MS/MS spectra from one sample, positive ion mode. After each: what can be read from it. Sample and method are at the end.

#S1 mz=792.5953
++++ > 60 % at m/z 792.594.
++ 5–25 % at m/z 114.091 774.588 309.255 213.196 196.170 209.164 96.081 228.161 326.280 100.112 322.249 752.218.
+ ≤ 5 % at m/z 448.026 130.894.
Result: Small ions: 114.091 C6H12NO+, 96.081 C6H10N+. Formula: undetermined. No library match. It comes off at 5.6 min.

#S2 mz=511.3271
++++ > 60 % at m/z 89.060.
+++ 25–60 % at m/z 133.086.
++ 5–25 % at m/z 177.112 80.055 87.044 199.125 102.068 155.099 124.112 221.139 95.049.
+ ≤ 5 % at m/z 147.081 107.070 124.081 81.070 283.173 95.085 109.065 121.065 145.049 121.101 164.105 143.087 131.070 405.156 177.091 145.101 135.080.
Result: Small ions: 133.086 C6H13O3+, 124.112 C8H14N+, 95.049 C6H7O+, 89.060 C4H9O2+, 87.044 C4H7O2+. Possible markers: 133.086 (polyethylene glycol unit), 89.060 (polyethylene glycol unit). Formula: undetermined. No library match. It comes off at 5.6 min.

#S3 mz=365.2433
++++ > 60 % at m/z 365.244 [C20H33N2O4+ (precursor)].
+++ 25–60 % at m/z 347.233 [C20H31N2O3+].
++ 5–25 % at m/z 347.148 329.141 301.144.
+ ≤ 5 % at m/z 329.170 347.187 319.154 255.138 [C17H19O2+] 95.049 [C6H7O+] 133.101 [C10H13+] 171.117 [C13H15+] 119.086 [C9H11+] 287.130 329.221 109.065 [C7H9O+] 213.127 259.133 187.112 [C13H15O+] 185.133 [C14H17+] 185.096 [C13H13O+] 145.101 [C11H13+] 199.111 [C14H15O+] 157.101 [C12H13+] 241.122 227.143 305.140 107.085 [C8H11+].
Result: Tentative composition C20H33N2O4+. (p = 0.77). It comes off at 5.7 min.

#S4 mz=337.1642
++++ > 60 % at m/z 337.165 [C18H25O6+ (precursor)] 319.155.
+++ 25–60 % at m/z 301.143 [C18H21O4+] 273.149 [C17H21O3+] 255.137 [C17H19O2+] 107.086 [C8H11+] 305.148 291.160.
++ 5–25 % at m/z 145.101 [C11H13+] 213.127 [C15H17O+] 259.131 171.117 [C13H15+] 159.117 [C12H15+] 161.095 [C11H13O+] 93.070 [C7H9+] 231.138 [C15H19O2+] 135.081 [C9H11O+] 119.086 [C9H11+] 199.111 [C14H15O+] 185.132 [C14H17+] 189.127 [C13H17O+] 123.081 [C8H11O+] 149.096 [C10H13O+] 157.101 [C12H13+] 301.180 147.081 [C10H11O+] 245.154 [C16H21O2+] 320.152.
Result: Likely formula C18H24O6 ([M+H]+, ion C18H25O6+). (p = 0.90). It comes off at 5.7 min.

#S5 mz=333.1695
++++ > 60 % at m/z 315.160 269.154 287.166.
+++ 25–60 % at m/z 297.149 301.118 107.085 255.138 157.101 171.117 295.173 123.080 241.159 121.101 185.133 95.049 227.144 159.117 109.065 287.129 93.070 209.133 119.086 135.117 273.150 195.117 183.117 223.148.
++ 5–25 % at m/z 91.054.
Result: Precursor loses H2O to 315.160, 2 H2O to 297.149, CH2O2 + H2O to 269.154, C6H10O5 to 171.117. Small ions: 171.117 C13H15+, 159.117 C12H15+, 157.101 C12H13+, 135.117 C10H15+, 123.080 C8H11O+, 121.101 C9H13+, 119.086 C9H11+, 109.065 C7H9O+, 107.085 C8H11+, 95.049 C6H7O+, 93.070 C7H9+, 91.054 C7H7+. Possible markers: 91.054 (benzyl or tropylium). Formula: undetermined. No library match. It comes off at 5.8 min.

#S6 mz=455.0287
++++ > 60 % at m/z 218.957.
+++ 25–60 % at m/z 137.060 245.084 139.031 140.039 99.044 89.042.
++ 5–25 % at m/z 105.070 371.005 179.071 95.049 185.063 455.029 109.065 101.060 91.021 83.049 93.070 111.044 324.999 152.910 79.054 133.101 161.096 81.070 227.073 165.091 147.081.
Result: Small ions: 165.091 C10H13O2+, 161.096 C11H13O+, 137.060 C8H9O2+, 133.101 C10H13+, 111.044 C6H7O2+, 109.065 C7H9O+, 105.070 C8H9+, 101.060 C5H9O2+, 99.044 C5H7O2+, 95.049 C6H7O+, 93.070 C7H9+, 83.049 C5H7O+, 81.070 C6H9+, 79.054 C6H7+. Formula: undetermined. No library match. It comes off at 6.0 min.

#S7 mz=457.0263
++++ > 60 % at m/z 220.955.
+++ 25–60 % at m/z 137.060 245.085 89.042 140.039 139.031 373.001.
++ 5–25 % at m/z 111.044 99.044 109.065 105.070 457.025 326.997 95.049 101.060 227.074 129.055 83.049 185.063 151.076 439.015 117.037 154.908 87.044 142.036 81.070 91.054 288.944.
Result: Precursor loses H2O to 439.015. Small ions: 151.076 C9H11O2+, 137.060 C8H9O2+, 129.055 C6H9O3+, 111.044 C6H7O2+, 109.065 C7H9O+, 105.070 C8H9+, 101.060 C5H9O2+, 99.044 C5H7O2+, 95.049 C6H7O+, 91.054 C7H7+, 87.044 C4H7O2+, 83.049 C5H7O+, 81.070 C6H9+. Formula: undetermined. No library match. It comes off at 6.0 min.

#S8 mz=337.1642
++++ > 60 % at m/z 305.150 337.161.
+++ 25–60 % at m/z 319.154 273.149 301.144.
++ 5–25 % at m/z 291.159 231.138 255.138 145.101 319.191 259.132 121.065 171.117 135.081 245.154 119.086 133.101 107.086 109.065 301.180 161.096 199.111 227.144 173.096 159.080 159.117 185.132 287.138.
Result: Precursor loses H2O to 319.154, 2 H2O to 301.144, CH2O2 to 291.159, CH2O2 + H2O to 273.149. Small ions: 173.096 C12H13O+, 171.117 C13H15+, 135.081 C9H11O+, 133.101 C10H13+, 121.065 C8H9O+, 119.086 C9H11+, 109.065 C7H9O+, 107.086 C8H11+. Formula: undetermined. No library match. It comes off at 6.3 min.

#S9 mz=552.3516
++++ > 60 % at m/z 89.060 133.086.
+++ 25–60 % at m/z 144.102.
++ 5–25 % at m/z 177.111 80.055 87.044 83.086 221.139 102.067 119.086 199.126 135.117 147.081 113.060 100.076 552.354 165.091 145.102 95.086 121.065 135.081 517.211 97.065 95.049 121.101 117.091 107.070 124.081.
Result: Small ions: 165.091 C10H13O2+, 144.102 C7H14NO2+, 135.117 C10H15+, 133.086 C6H13O3+, 121.101 C9H13+, 121.065 C8H9O+, 119.086 C9H11+, 117.091 C6H13O2+, 113.060 C6H9O2+, 100.076 C5H10NO+, 97.065 C6H9O+, 95.086 C7H11+, 95.049 C6H7O+, 89.060 C4H9O2+, 87.044 C4H7O2+, 83.086 C6H11+. Possible markers: 133.086 (polyethylene glycol unit), 89.060 (polyethylene glycol unit). Tentative formulas, best first: C30H50NO8+ 0.09. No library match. It comes off at 6.4 min.

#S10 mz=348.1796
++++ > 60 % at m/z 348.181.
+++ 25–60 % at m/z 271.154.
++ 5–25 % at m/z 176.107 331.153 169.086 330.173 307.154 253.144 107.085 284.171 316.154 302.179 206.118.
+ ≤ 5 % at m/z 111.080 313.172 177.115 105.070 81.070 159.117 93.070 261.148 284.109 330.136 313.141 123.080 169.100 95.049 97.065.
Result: Precursor loses NH3 to 331.153, CH4O to 316.154. Tentative formulas, best first: C19H26NO5+ 0.74. If C19H26NO5+: main product ions: 331.153 C19H23O5+, 316.154 C18H22NO4+, 307.154 C17H23O5+, 271.154 C14H23O5+, 261.148 C16H21O3+, 253.144 C14H21O4+, 206.118 C12H16NO2+, 176.107 C11H14NO+, 169.100 C13H13+, 169.086 C9H13O3+, 159.117 C12H15+, 123.080 C8H11O+, 111.080 C7H11O+, 107.085 C8H11+, 105.070 C8H9+, 97.065 C6H9O+, 95.049 C6H7O+, 93.070 C7H9+, 81.070 C6H9+. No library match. It comes off at 6.9 min.

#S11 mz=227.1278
++++ > 60 % at m/z 100.112.
+++ 25–60 % at m/z 149.096 [C10H13O+] 195.102 [C11H15O3+] 151.112 [C10H15O+] 167.107 [C10H15O2+] 213.112 [C11H17O4+] 177.091 [C11H13O2+] 209.165.
++ 5–25 % at m/z 121.101 [C9H13+] 111.044 [C6H7O2+] 131.085 [C10H11+] 133.101 [C10H13+] 107.086 [C8H11+] 93.070 [C7H9+].
+ ≤ 5 % at m/z 123.080 [C8H11O+] 83.086 81.070 95.085 99.044 139.112 109.065 109.101 105.070.
Result: Likely formula C12H18O4 ([M+H]+, ion C12H19O4+). (p = 0.96). It comes off at 7.1 min.

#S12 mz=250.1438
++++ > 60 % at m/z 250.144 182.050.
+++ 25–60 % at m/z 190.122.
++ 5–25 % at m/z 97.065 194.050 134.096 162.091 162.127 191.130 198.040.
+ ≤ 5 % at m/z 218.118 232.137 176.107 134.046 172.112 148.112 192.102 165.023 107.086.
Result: Ion formula C14H20NO3+; adduct and structure open. It comes off at 7.1 min.

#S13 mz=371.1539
++++ > 60 % at m/z 165.078 [C9H11NO2+•] 133.089.
+++ 25–60 % at m/z 164.107 [C10H14NO+] 192.113 [C10H14N3O+].
++ 5–25 % at m/z 168.102 [C9H14NO2+] 124.076 [C7H10NO+] 93.069 [C7H9+] 83.049 [C5H7O+] 125.083 [C5H9N4+].
+ ≤ 5 % at m/z 95.049 [C6H7O+] 88.075 [C4H10NO+] 136.075 119.085 79.054 336.186 122.059 95.085 137.083 96.080 109.064 353.171 159.116.
Result: Tentative composition C19H23N4O2S+. (p = 0.81). It comes off at 7.3 min.
Structure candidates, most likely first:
CCN(CCO)c1ccc(N=Nc2sc3cc(OC)ccc3[n+]2C)cc1 as [M]+ 0.30
CCOc1ccc2nc(N=Nc3ccc(N(CC)CCO)cc3)sc2c1 as [M+H]+ 0.04
something else 0.66

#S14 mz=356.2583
++++ > 60 % at m/z 356.258 [C23H34NO2+ (precursor)].
++ 5–25 % at m/z 327.232 [C22H31O2+] 321.169 145.101 [C11H13+] 148.112 [C10H14N+] 185.132 [C14H17+].
+ ≤ 5 % at m/z 339.181 275.164 95.086 [C7H11+] 119.086 [C9H11+] 199.148 [C15H19+] 293.175 159.116 [C12H15+] 183.117 [C14H15+] 303.157 133.101 [C10H13+] 219.138 [C14H19O2+] 307.153 197.132 [C15H17+] 81.070 [C6H9+] 107.086 [C8H11+] 121.101 [C9H13+] 171.116 [C13H15+] 279.160 105.070 [C8H9+] 289.144 261.149 211.148 [C16H19+].
Result: Likely formula C23H33NO2 ([M+H]+, ion C23H34NO2+). (p = 0.76). It comes off at 7.3 min.

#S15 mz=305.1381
++++ > 60 % at m/z 287.164 173.096 [C12H13O+] 305.139 [C17H21O5+ (precursor)] 121.065 [C8H9O+].
+++ 25–60 % at m/z 273.087 185.096 [C13H13O+] 259.169 245.154 157.101 [C12H13+] 135.080 [C9H11O+] 241.159 145.101 [C11H13+] 93.070 [C7H9+] 227.107 [C15H15O2+] 287.129 199.112 [C14H15O+] 227.142 171.117 [C13H15+] 269.154 203.107 [C13H15O2+] 185.132 [C14H17+] 107.086 [C8H11+] 143.085 [C11H11+] 159.117 [C12H15+] 95.049 [C6H7O+] 109.065 [C7H9O+] 119.085 [C9H11+] 163.075 [C10H11O2+].
Result: Ion formula C17H21O5+; adduct and structure open. (p = 1.00). It comes off at 7.5 min.

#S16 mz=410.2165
++++ > 60 % at m/z 410.216 [C21H32NO7+ (precursor)].
+++ 25–60 % at m/z 375.177 393.192 [C21H29O7+] 343.153 [C20H23O5+] 347.186 [C20H27O5+] 361.166 329.174 [C20H25O4+].
++ 5–25 % at m/z 315.159 [C19H23O4+] 333.170 [C19H25O5+] 297.148 [C19H21O3+] 357.170 [C21H25O5+] 121.101 [C9H13+] 149.097 [C10H13O+] 357.207 269.153 119.086 [C9H11+] 375.217 227.143 [C16H19O+] 283.169 [C19H23O2+] 93.070 [C7H9+] 325.145 208.170 [C13H22NO+] 133.101 [C10H13+] 95.085 [C7H11+] 121.065 [C8H9O+] 287.164 [C18H23O3+] 301.145 369.167.
Result: Ion formula C21H32NO7+; adduct and structure open. (p = 1.00). It comes off at 7.5 min.

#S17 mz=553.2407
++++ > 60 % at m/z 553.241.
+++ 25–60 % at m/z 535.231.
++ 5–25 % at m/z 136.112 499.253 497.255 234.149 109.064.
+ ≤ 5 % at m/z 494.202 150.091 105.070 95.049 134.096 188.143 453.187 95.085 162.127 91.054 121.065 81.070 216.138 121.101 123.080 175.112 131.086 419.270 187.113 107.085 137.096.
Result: Precursor loses H2O to 535.231. Small ions: 162.127 C11H16N+, 150.091 C9H12NO+, 137.096 C9H13O+, 136.112 C9H14N+, 134.096 C9H12N+, 131.086 C10H11+, 123.080 C8H11O+, 121.101 C9H13+, 121.065 C8H9O+, 109.064 C7H9O+, 107.085 C8H11+, 105.070 C8H9+, 95.085 C7H11+, 95.049 C6H7O+, 91.054 C7H7+, 81.070 C6H9+. Formula: undetermined. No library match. It comes off at 7.7 min.

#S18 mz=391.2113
++++ > 60 % at m/z 149.023 [C8H5O3+].
++ 5–25 % at m/z 167.034 [C8H7O4+].
+ ≤ 5 % at m/z 373.206 373.159 157.101 119.086 133.101.
Result: Likely formula C22H30O6 ([M+H]+, ion C22H31O6+). This scan alone may not settle the call. (p = 0.82). It comes off at 7.7 min.

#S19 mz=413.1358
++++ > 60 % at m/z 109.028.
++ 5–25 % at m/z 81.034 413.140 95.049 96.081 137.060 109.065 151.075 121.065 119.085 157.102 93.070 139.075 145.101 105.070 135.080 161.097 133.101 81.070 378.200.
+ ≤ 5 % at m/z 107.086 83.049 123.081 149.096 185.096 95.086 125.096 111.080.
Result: Small ions: 151.075 C9H11O2+, 145.101 C11H13+, 137.060 C8H9O2+, 135.080 C9H11O+, 133.101 C10H13+, 121.065 C8H9O+, 119.085 C9H11+, 109.065 C7H9O+, 109.028 C6H5O2+, 105.070 C8H9+, 96.081 C6H10N+, 95.049 C6H7O+, 93.070 C7H9+, 81.070 C6H9+, 81.034 C5H5O+. Formula: undetermined. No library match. It comes off at 7.7 min.

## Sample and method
Source given for the study: environmental samples
Acquired on: Q Exactive
This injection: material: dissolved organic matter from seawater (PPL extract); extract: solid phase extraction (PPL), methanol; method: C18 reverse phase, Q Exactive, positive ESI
Title: Lab ETNP 2017 and 2018
Tags: DOM, marine metabolomes
